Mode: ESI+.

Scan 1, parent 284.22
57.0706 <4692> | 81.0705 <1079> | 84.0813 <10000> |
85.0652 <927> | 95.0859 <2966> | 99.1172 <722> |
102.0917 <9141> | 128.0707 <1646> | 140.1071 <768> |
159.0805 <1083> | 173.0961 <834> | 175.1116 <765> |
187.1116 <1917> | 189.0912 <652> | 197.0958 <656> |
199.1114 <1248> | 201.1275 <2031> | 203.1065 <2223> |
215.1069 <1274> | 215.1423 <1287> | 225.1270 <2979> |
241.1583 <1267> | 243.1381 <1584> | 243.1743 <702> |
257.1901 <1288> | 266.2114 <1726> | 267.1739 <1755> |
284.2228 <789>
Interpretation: Small ions: 99.1172 C7H15+, 84.0813 C5H10N+, 81.0705 C6H9+, 57.0706 C4H9+. No confident formula. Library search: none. Retention 241 s.

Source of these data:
Species: Euphorbiaceae
MS platform: Q-Exactive Plus
Preparation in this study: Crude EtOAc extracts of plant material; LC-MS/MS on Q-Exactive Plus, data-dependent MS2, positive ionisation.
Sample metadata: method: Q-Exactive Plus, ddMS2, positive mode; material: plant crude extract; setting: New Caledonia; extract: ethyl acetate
Data set: New Caledonian Euphorbiaceae part2
Repository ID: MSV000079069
